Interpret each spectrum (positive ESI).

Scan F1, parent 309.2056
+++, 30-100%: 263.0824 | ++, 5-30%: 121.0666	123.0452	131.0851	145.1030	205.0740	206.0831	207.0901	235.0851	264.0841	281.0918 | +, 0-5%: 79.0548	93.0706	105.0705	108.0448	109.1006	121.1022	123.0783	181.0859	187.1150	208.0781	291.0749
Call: Best ion formula, uncertain: C18H29O4+. The call may need more than this one scan. Some main peaks are unassigned, so the spectrum may be mixed. tR 245 s.

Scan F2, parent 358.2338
+++, 30-100%: 186.1488 [C10H20NO2+ (loss of C7H12N2O3)]	300.2177 [C16H30NO4+ (loss of CH2N2O)]	358.2345 [precursor] | ++, 5-30%: 87.0436 [C4H7O2+]	100.0750 [C5H10NO+]	101.0600 [C5H9O2+]	146.0939	168.1392 [C10H18NO+ (loss of C7H14N2O4)]	172.1342 [C9H18NO2+ (loss of C8H14N2O3)]	182.1526	187.1532	264.1958 [C16H26NO2+ (loss of CH6N2O3)]	279.1068	340.2253 [C17H30N3O4+ (loss of H2O)]	341.2302 | +, 0-5%: 84.0817 [C5H10N+]	211.1459 [C11H19N2O2+ (loss of C6H13NO3)]	236.1977 [C10H26N3O3+ (loss of C7H6O2)]	239.1760 [C13H23N2O2+ (loss of C4H9NO3)]	257.1825	301.2232	339.0589
Call: Best ion formula, uncertain: C17H32N3O5+. (p = 0.59). tR 222 s.
Candidates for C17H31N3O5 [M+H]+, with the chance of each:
- CCCC(=CCCNC(O)COCC(N)=O)CCC(=O)NCCC=O 10%
- COCCNC(=O)CC1CC2OC(CNC3CCNCC3)C(O)C2O1 5%
- not listed 85%

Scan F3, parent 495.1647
+++, 30-100%: 423.1234 [C27H19O5+ (loss of H8O4)] | ++, 5-30%: 251.0685	353.1159 [C24H17O3+ (loss of C3H10O6)]	367.1340 [C25H19O3+ (loss of C2H8O6)]	371.1242	381.1105 [C25H17O4+ (loss of C2H10O5)]	395.1290 [C26H19O4+ (loss of CH8O5)]	396.1302	405.1130 [C27H17O4+ (loss of H10O5)]	413.1386 [C26H21O5+ (loss of CH6O4)]	414.1419	424.1258	441.1315 [C27H21O6+ (loss of 3 H2O)]	459.1457 [C27H23O7+ (loss of 2 H2O)] | +, 0-5%: 175.0749	354.1191	377.1154	388.1057	425.1292	431.1519	442.1373	493.2726
Call: Best ion formula, uncertain: C27H27O9+. (p = 0.52). tR 233 s.

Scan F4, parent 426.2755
+++, 30-100%: 301.1917 [C18H25N2O2+ (loss of C7H11NO)]	426.2751 [precursor] | ++, 5-30%: 122.0961 [C8H12N+]	126.0919 [C7H12NO+]	272.1515 [C16H20N2O2+•]	300.1830 [C18H24N2O2+•]	302.1946 | +, 0-5%: 101.0618	133.0998	134.1001	144.1019	149.0972	150.0920	177.1280	213.1374	237.1100	241.1705 [C16H21N2+ (loss of C9H15NO3)]	242.1720	285.1564	303.1674	303.2017	312.2191
Call: Best ion formula, uncertain: C25H36N3O3+. (p = 0.69). tR 261 s.

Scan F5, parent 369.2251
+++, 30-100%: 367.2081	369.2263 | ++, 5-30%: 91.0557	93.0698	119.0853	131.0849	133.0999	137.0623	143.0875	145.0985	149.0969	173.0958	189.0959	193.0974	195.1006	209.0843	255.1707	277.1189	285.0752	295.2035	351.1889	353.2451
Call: Fragments with one fitting formula: 149.0969 C10H13O+, 119.0853 C9H11+, 93.0698 C7H9+. tR 236 s.

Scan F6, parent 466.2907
+++, 30-100%: 110.0720 [C5H8N3+]	156.0771 [C6H10N3O2+]	466.2930 [precursor] | ++, 5-30%: 111.0761	123.0410	136.0619	157.0805	345.1782	420.2845 [C23H38N3O4+ (loss of CH2O2)]	422.2995 [C23H40N3O4+ (loss of CO2)]	448.2799 [C24H38N3O5+ (loss of H2O)]	451.1064	464.2827 | +, 0-5%: 95.0582	101.0583	112.0872 [C5H10N3+]	121.1019 [C9H13+]	139.0410	159.0771 [C6H11N2O3+]	162.0928	402.2696	421.2850
Call: Best ion formula, uncertain: C24H40N3O6+. A better scan would help confirm this. (p = 0.72). tR 229 s.

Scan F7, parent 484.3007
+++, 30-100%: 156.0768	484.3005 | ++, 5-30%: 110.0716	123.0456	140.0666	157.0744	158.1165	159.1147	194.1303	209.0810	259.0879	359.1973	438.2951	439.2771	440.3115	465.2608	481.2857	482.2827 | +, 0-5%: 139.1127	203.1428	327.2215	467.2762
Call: Precursor loses NH3 to 467.2762, CO2 to 440.3115, CH2O2 to 438.2951. Fragments with one fitting formula: 139.1127 C9H15O+. tR 238 s.

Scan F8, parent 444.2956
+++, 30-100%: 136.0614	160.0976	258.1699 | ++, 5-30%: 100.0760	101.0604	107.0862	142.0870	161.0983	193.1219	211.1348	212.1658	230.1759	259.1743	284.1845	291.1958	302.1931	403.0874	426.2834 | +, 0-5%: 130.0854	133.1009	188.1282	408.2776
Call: Formula candidates: C23H42NO7+ (82% of fragment height); C21H43NNaO7+ (89% of fragment height). The first would be C23H41NO7 as [M+H]+. Under C23H42NO7+: fragments: 426.2834 C23H40NO6+, 408.2776 C23H38NO5+, 284.1845 C15H26NO4+, 258.1699 C13H24NO4+, 230.1759 C12H24NO3+, 212.1658 C12H22NO2+, 211.1348 C12H19O3+, 193.1219 C12H17O2+, 188.1282 C9H18NO3+, 160.0976 C7H14NO3+, 142.0870 C7H12NO2+, 136.0614 C4H10NO4+, 133.1009 C10H13+, 130.0854 C6H12NO2+, 107.0862 C8H11+, 101.0604 C5H9O2+, 100.0760 C5H10NO+. tR 245 s.

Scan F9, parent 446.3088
+++, 30-100%: 136.0615 [C4H10NO4+]	160.0971 [C7H14NO3+]	428.3031 [C23H42NO6+ (loss of H2O)] | ++, 5-30%: 110.0718	112.0759 [C6H10NO+]	137.0490	137.0621	142.0859 [C7H12NO2+]	145.1038	149.0963 [C10H13O+]	151.1117 [C10H15O+]	156.0740	161.1003	260.1861 [C13H26NO4+ (loss of C10H18O3)]	261.1927	284.1856 [C15H26NO4+ (loss of C8H18O3)]	293.2097	298.2028 [C16H28NO4+ (loss of C7H16O3)]	382.2936 [C22H40NO4+ (loss of CH2O2 + H2O)]	404.2917	410.2884 [C23H40NO5+ (loss of 2 H2O)]	429.3067
Call: Best ion formula, uncertain: C23H44NO7+. A better scan would help confirm this. (p = 0.50). tR 252 s.

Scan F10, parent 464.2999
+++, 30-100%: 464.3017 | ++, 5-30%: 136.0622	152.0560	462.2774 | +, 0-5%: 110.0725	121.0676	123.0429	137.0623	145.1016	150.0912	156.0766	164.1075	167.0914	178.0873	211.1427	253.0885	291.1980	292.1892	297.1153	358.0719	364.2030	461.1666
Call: Fragments with one fitting formula: 156.0766 C6H10N3O2+, 145.1016 C11H13+. tR 250 s.

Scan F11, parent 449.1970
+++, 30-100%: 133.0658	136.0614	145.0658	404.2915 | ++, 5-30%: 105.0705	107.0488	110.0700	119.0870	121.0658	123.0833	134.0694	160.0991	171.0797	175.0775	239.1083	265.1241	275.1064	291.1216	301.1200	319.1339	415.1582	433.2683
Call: Fragments with one fitting formula: 121.0658 C8H9O+, 105.0705 C8H9+. tR 262 s.

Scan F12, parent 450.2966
+++, 30-100%: 110.0718 [C5H8N3+]	156.0759	404.2889 [C23H38N3O3+ (loss of CH2O2)]	450.2964 [precursor] | ++, 5-30%: 81.0709 [C6H9+]	95.0599 [C5H7N2+]	121.0634 [C6H7N3+•]	123.0416	136.0620	137.0633	138.0536	139.1141	175.0757 [C11H11O2+]	223.0941	225.0931	297.1110	303.1992 [C22H25N+•]	405.2993 [C23H39N3O3+•]	406.3008	415.1494	429.3062	448.2970
Call: Best ion formula, uncertain: C24H40N3O5+. A better scan would help confirm this. (p = 0.79). tR 251 s.

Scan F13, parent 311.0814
+++, 30-100%: 108.0448 [C6H6NO+]	156.0118 [C6H6NO2S+ from *S(=O)(=O)c1ccc(N)cc1]	156.0771 [C6H10N3O2+ from *Nc1cc(OC)nc(OC)n1] | ++, 5-30%: 92.0499 [C6H6N+ from *c1ccc(N)cc1]	154.0616 [C6H8N3O2+ from *Nc1cc(OC)nc(OC)n1]	155.0689	157.0796	173.0585	218.0234 [C6H8N3O4S+ from *S(=O)(=O)Nc1cc(OC)nc(OC)n1]	245.1036 [C12H13N4O2+ (loss of H2O2S)]	311.0816 [precursor] | +, 0-5%: 109.0477	127.0504	141.0539	157.0147	230.0799
Call: Likely Sulfadimethoxine, COc1cc(NS(=O)(=O)c2ccc(N)cc2)nc(OC)n1 (C12H14N4O4S, [M+H]+). Likely class: Benzene and substituted derivatives. (p = 0.79). tR 235 s.
Candidates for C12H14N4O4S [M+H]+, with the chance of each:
- Sulfadimethoxine, COc1cc(NS(=O)(=O)c2ccc(N)cc2)nc(OC)n1 79%
- sulphamoprine, COc1cc(OC)nc(NS(=O)(=O)c2ccc(N)cc2)n1 9%
- Sulfadoxine, COc1ncnc(NS(=O)(=O)c2ccc(N)cc2)c1OC 5%
- not listed 7%

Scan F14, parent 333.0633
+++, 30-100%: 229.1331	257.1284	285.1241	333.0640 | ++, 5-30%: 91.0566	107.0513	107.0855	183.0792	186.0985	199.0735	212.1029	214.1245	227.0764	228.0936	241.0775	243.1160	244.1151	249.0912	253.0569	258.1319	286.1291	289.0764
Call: The ion is C12H14N4NaO4S+. Another ion of the same compound would help confirm this. Some main peaks are unassigned, so the spectrum may be mixed. tR 235 s.

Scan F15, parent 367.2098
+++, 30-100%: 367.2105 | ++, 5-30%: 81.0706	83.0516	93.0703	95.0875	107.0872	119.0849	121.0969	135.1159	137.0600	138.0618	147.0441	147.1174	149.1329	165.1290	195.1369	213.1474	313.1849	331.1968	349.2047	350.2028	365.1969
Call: Best ion formula, uncertain: C20H31O6+. The call may need more than this one scan. tR 234 s.

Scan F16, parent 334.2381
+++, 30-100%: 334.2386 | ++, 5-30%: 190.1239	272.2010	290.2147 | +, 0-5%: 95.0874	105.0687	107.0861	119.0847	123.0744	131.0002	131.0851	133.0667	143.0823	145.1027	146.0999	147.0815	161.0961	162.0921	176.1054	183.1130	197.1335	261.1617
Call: Best ion formula, uncertain: C20H32NO3+. A better scan would help confirm this. tR 255 s.

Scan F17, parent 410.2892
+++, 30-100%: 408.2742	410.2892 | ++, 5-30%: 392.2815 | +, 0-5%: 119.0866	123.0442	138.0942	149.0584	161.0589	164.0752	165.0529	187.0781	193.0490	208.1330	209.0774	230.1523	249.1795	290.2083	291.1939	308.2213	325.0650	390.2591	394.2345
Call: Best ion formula, uncertain: C23H40NO5+. tR 234 s.

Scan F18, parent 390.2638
+++, 30-100%: 272.2014 [C18H26NO+ (loss of C5H10O3)]	390.2640 [precursor] | ++, 5-30%: 273.2038	290.2116 [C18H28NO2+ (loss of C5H8O2)] | +, 0-5%: 83.0484	101.0586	106.0675	146.0964	160.1149	174.1255	175.0395	213.1618	232.1376	244.2066 [C17H26N+ (loss of C6H10O4)]	246.1535	274.2161 [C18H28NO+ (loss of C5H8O3)]	283.0950	291.2177	292.2270 [C18H30NO2+ (loss of C5H6O2)]	388.2433
Call: Likely formula C23H35NO4 ([M+H]+, ion C23H36NO4+). (p = 0.79). tR 264 s.

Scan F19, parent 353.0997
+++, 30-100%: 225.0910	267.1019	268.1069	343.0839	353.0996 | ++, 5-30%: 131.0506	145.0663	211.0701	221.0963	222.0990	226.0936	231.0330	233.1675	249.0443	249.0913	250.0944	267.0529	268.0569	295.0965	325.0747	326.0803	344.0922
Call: Best ion formula, uncertain: C18H18NaO6+. Another ion of the same compound would help confirm this. tR 224 s.

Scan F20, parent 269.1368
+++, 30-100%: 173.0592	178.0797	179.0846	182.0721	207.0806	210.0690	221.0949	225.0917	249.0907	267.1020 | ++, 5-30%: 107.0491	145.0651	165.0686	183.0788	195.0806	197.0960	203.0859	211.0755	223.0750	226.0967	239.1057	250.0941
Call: Probably not a sample metabolite as such: calcium adduct ion, CaC12H25N2S+. (p = 0.64). tR 223 s.

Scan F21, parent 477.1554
+++, 30-100%: 423.1233 [C27H19O5+ (loss of 3 H2O)] | ++, 5-30%: 136.0618	251.0710 [C16H11O3+]	252.0747	325.1258	353.1134	367.1350 [C25H19O3+ (loss of C2H6O5)]	371.1248	395.1291 [C26H19O4+ (loss of CH6O4)]	405.1134 [C27H17O4+ (loss of H8O4)]	413.1391 [C26H21O5+ (loss of CH2O2 + H2O)]	414.1445	424.1259	441.1313 [C27H21O6+ (loss of 2 H2O)]	459.1422 [C27H23O7+ (loss of H2O)] | +, 0-5%: 161.0588	396.1335	399.1255	425.1235	442.1355	460.1566	475.2530
Call: Likely formula C27H24O8 ([M+H]+, ion C27H25O8+). (p = 0.87). tR 232 s.

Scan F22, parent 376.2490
+++, 30-100%: 272.2021 [C18H26NO+ (loss of C4H8O3)]	376.2492 [precursor] | ++, 5-30%: 273.2066	290.2121 [C18H28NO2+ (loss of C4H6O2)]	291.2133 | +, 0-5%: 87.0448 [C4H7O2+]	107.0501 [C7H7O+]	121.1053	123.0814 [C8H11O+]	133.0967	137.0583	149.0959 [C10H13O+]	159.0824	189.1626	207.0627	215.0684	218.1236	219.1375 [C14H19O2+ (loss of C8H15NO2)]	244.2088	331.2176	356.2274	374.2303
Call: Best ion formula, uncertain: C22H34NO4+. (p = 0.60). tR 260 s.

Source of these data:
Sample origin: Ceratotherium simum simum
Instrument: maXis
Study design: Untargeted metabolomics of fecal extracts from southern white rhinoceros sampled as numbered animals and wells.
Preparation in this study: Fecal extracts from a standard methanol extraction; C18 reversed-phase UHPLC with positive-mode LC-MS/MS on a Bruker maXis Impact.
Extract: methanol
Method: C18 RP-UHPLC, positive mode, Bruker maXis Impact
Material: feces
Study: SD Zoo - TheWilds - Maxis
MassIVE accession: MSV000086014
